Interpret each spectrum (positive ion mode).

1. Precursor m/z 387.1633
76.9625[10], 91.0546[11] "C7H7+", 119.0496[16] "C8H7O+", 147.0442[57] "C9H7O2+", 152.9471[16], 175.0397[26] "C10H7O3+",
189.0552[23] "C11H9O3+", 193.0503[15] "C10H9O4+", 203.0528[223] "C6H12NaO6+", 207.0652[23] "C11H11O4+", 207.0988[26] "C10H16NaO3+", 212.9685[21],
225.0765[10], 268.1107[10], 270.9721[14], 271.1149[20] "C11H20NaO6+", 311.0049[24], 313.1258[136] "C13H22NaO7+ (C3H6O2 lost)",
329.1236[11], 387.1628[999] "precursor"
Result: Tentative composition C16H28NaO9+. A better scan would help confirm this. Estimated probability 0.81. RT 83 s.

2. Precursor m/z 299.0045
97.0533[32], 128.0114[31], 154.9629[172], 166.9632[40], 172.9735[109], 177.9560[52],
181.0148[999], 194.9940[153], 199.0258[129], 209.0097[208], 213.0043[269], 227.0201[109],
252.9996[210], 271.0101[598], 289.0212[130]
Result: Mass differences fit CO to 271.0101, CH2O2 to 252.9996, C3H2O3 to 213.0043. Candidate ion formulas, none certain: C12H11O5S2+ (69% of fragment height). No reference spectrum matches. RT 86 s.

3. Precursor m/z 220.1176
85.0656[62] "C5H9O+", 90.0555[999] "C3H8NO2+", 95.0499[48] "C6H7O+", 98.0239[93] "C4H4NO2+", 103.0756[68] "C5H11O2+ from *C(O)C(C)(C)CO", 115.0392[200] "C5H7O3+",
116.0343[165] "C4H6NO3+ from *C(=O)NCCC(=O)O", 124.0760[133] "C7H10NO+ (C2H8O4 lost)", 129.0547[210] "C6H9O3+ (C3H9NO2 lost)", 142.0867[72] "C7H12NO2+ (C2H6O3 lost)", 143.0346[55] "C6H7O4+ (C3H11NO lost)", 145.9669[49],
149.9612[35], 157.0503[45] "C7H9O4+ (C2H9NO lost)", 166.0866[53] "C9H12NO2+ (3 H2O lost)", 171.0288[302], 175.0609[60] "C7H11O5+ (C2H7N lost)", 184.0968[256] "C9H14NO3+ (2 H2O lost)",
191.9718[36], 202.1073[389] "C9H16NO4+ (H2O lost)", 203.0555[52], 220.1178[375] "precursor"
Result: Likely pantothenic acid, CC(C)(CO)C(O)C(=O)NCCC(=O)O (C9H17NO5, [M+H]+). Likely class: Organooxygen compounds. Estimated probability 0.89. RT 88 s.
Candidates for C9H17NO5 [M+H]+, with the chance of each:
pantothenic acid, CC(C)(CO)C(O)C(=O)NCCC(=O)O (0.89)
other (0.11)

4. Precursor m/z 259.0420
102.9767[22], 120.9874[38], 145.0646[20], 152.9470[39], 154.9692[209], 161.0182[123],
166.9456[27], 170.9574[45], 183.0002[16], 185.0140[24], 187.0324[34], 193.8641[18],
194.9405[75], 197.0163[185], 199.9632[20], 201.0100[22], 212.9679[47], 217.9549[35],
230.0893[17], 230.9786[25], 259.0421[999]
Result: Likely inorganic or metal-containing ion. Estimated probability 0.80. RT 92 s.

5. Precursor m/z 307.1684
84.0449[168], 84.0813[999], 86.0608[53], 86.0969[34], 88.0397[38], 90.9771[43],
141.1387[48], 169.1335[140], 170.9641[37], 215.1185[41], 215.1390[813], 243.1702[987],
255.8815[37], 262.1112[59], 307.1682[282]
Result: Candidate ion formulas, none certain: C13H27N2O4S+ (72% of fragment height). The first would be C13H26N2O4S as [M+H]+. Assuming C13H27N2O4S+: assigned ions: 262.1112 C11H20NO4S+, 243.1702 C12H23N2O3+, 215.1390 C10H19N2O3+, 169.1335 C9H17N2O+, 141.1387 C8H17N2+, 86.0608 C4H8NO+, 84.0813 C5H10N+, 84.0449 C4H6NO+. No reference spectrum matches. RT 100 s.

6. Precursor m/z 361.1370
117.8426[15], 121.0499[81] "C4H9O4+", 141.0017[14], 151.0604[18] "C5H11O5+", 179.0553[340] "C6H11O6+", 188.0680[19] "C9H11NNaO2+",
199.0347[27] "C7H7N2O5+", 203.0570[15], 269.7319[16], 295.1058[171], 301.1154[37] "C14H18N2NaO4+ (C2H4O2 lost)", 307.1050[17],
309.6996[24], 313.1155[26] "C15H18N2NaO4+ (CH4O2 lost)", 325.1143[70], 343.1270[177] "C16H20N2NaO5+ (H2O lost)", 344.1088[22], 349.3152[14],
361.1369[999] "precursor"
Result: Tentative composition C16H22N2NaO6+. Another ion of the same compound would help confirm this. Estimated probability 0.74. RT 114 s.

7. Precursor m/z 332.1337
81.0341[35], 85.0290[999] "C4H5O2+", 91.0395[54] "C3H7O3+", 97.0289[287] "C5H5O2+", 99.0446[54] "C5H7O2+", 107.0495[395] "C7H7O+",
109.0287[85] "C6H5O2+", 127.0391[349] "C6H7O3+", 145.0495[493] "C6H9O4+", 152.0709[32], 153.0544[190] "C8H9O3+", 163.0606[47] "C6H11O5+",
170.0814[60] "C8H12NO3+", 173.0594[66] "C11H9O2+", 180.0867[169] "C6H14NO5+", 219.0645[76], 332.1348[55] "precursor"
Result: Tentatively O=C(O)Cc1ccc(OC2OC(CO)C(O)C(O)C2O)cc1 or a related isomer (C14H18O8, [M+NH4]+). Likely class: Organooxygen compounds. Estimated probability 0.51. RT 122 s.
Candidates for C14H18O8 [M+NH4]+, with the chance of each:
O=C(O)Cc1ccc(OC2OC(CO)C(O)C(O)C2O)cc1 (0.25)
O=C(Cc1ccc(O)cc1)OC1OC(CO)C(O)C(O)C1O (in silico) (0.05)
2-Hydroxyphenylacetic acid O-b-glucoside, O=C(O)Cc1ccccc1OC1OC(CO)C(O)C(O)C1O (0.04)
Mandelic acid O-Glucopyranoside, O=C(O)C(OC1OC(CO)C(O)C(O)C1O)c1ccccc1 (0.04)
other (0.62)

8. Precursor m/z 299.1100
108.0423[265], 121.0650[26] "C8H9O+", 165.0522[112] "C7H10NaO3+", 166.9622[22], 181.0150[43], 196.8474[23],
227.0197[25], 267.0840[154] "C11H16NaO6+ (CH4O lost)", 271.0097[22], 299.1098[999] "precursor"
Result: Tentative composition C12H20NaO7+. A better scan would help confirm this. Estimated probability 0.85. RT 145 s.

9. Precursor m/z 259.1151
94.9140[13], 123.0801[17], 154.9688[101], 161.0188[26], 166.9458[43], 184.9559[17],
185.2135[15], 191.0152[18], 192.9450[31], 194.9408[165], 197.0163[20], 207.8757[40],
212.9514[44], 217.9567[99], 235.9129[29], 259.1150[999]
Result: Likely inorganic or metal-containing ion. Estimated probability 0.80. RT 145 s.

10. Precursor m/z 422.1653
91.0547[69] "C7H7+", 119.0493[143] "C8H7O+", 147.0440[508] "C9H7O2+", 151.0753[68] "C9H11O2+", 165.0545[156] "C9H9O3+", 175.0389[624] "C10H7O3+",
179.0701[38], 189.0545[999] "C11H9O3+", 193.0495[133] "C10H9O4+", 207.0651[450] "C11H11O4+", 225.0756[257] "C11H13O5+"
Result: Tentatively gardenoside, COC(=O)C1=COC(OC2OC(CO)C(O)C(O)C2O)C2C1C=CC2(O)CO or a related isomer (C17H24O11, [M+NH4]+). Likely class: Prenol lipids. Estimated probability 0.58. RT 149 s.
Candidates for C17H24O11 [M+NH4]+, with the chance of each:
Feretoside, COC(=O)C1=COC(OC2OC(CO)C(O)C(O)C2O)C2C(CO)=CC(O)C12 (0.30)
gardenoside, COC(=O)C1=COC(OC2OC(CO)C(O)C(O)C2O)C2C1C=CC2(O)CO (0.30)
Theviridoside, COC(=O)C1=COC(OC2OC(CO)C(O)C(O)C2O)C2C(CO)=CCC12O (0.12)
other (0.28)

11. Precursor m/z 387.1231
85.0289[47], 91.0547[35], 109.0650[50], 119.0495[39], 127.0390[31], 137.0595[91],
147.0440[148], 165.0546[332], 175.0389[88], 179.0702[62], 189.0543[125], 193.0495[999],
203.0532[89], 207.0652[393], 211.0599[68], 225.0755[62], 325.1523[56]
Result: Candidate ion formulas, none certain: C24H19O5+ (89% of fragment height). Assuming C24H19O5+: main product ions: 211.0599 C10H11O5+, 207.0652 C11H11O4+, 193.0495 C10H9O4+, 189.0543 C11H9O3+, 179.0702 C10H11O3+, 175.0389 C10H7O3+, 165.0546 C9H9O3+, 147.0440 C9H7O2+, 137.0595 C8H9O2+, 109.0650 C7H9O+, 85.0289 C4H5O2+. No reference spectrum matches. RT 149 s.

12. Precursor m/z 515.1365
99.0809[78] "C6H11O+", 146.8177[43], 200.0869[36], 207.0656[120] "C11H11O4+", 325.1644[46] "C17H25O6+", 339.1051[999] "C14H20NaO8+",
339.1447[68] "C17H23O7+", 366.0243[97], 404.7806[46], 447.1361[382], 515.1300[242]
Result: Tentative composition C20H28NaO14+. Estimated probability 0.87. RT 151 s.

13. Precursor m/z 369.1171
81.0341[46] "C5H5O+", 93.0705[30], 95.0860[37], 99.0449[40], 113.0965[90] "C7H13O+", 119.0492[56] "C8H7O+",
131.1072[37], 135.0443[79] "C8H7O2+", 147.0439[95] "C9H7O2+", 149.0596[46] "C9H9O2+", 159.0441[69] "C10H7O2+", 163.0387[154] "C9H7O3+",
165.0543[87] "C9H9O3+", 171.1378[88], 175.0386[137] "C10H7O3+", 179.0702[146] "C10H11O3+", 189.0547[95] "C11H9O3+", 191.0704[137] "C11H11O3+",
193.0494[293] "C10H9O4+", 207.0652[824] "C11H11O4+", 211.0600[999] "C10H11O5+", 225.0765[105] "C11H13O5+", 265.9850[37], 266.9901[50],
369.1142[56]
Result: Tentatively Feretoside, COC(=O)C1=COC(OC2OC(CO)C(O)C(O)C2O)C2C(CO)=CC(O)C12 or a related isomer (C17H24O11, [M+H-2H2O]+). Estimated probability 0.53. RT 151 s.

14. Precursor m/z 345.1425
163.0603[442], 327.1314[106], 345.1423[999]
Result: Fragments with one fitting formula: 163.0603 C6H11O5+. Possible markers: 163.0603 (hexose oxonium). Candidate ion formulas, none certain: C16H22N2NaO5+ (100% of fragment height). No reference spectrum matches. RT 153 s.

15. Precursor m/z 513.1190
337.0891[999] "C14H18NaO8+", 445.1313[300]
Result: Likely formula C20H26O14 ([M+Na]+, ion C20H26NaO14+). Another ion of the same compound would help confirm this. Estimated probability 0.80. RT 154 s.

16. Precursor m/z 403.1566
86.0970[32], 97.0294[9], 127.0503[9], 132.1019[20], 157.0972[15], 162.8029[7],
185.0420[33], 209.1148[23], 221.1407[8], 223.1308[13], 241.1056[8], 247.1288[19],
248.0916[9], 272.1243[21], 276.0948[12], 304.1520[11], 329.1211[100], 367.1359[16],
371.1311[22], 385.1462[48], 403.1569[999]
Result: Mass differences fit H2O to 385.1462, CH4O to 371.1311, 2 H2O to 367.1359. Candidate ion formulas, none certain: C14H23N6O8+ (93% of fragment height). The first would be C14H22N6O8 as [M+H]+. Assuming C14H23N6O8+: assigned ions: 385.1462 C14H21N6O7+, 371.1311 C13H19N6O7+, 367.1359 C14H19N6O6+, 329.1211 C11H17N6O6+, 304.1520 C12H22N3O6+, 276.0948 C8H14N5O6+, 272.1243 C11H18N3O5+, 247.1288 C10H19N2O5+, 241.1056 C8H13N6O3+, 223.1308 C9H15N6O+, 221.1407 C11H17N4O+, 209.1148 C8H13N6O+, 157.0972 C7H13N2O2+, 132.1019 C6H14NO2+, 127.0503 C5H7N2O2+, 97.0294 C5H5O2+, 86.0970 C5H12N+. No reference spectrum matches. RT 155 s.

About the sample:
Sample origin: Stachytarpheta cayennensis
MS platform: Q Exactive
Latitude and longitude as deposited: 21.62 N, 158.02 W
Method: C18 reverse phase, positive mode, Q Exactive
Material: plant
Extract: methanol-water (4:1)
Project: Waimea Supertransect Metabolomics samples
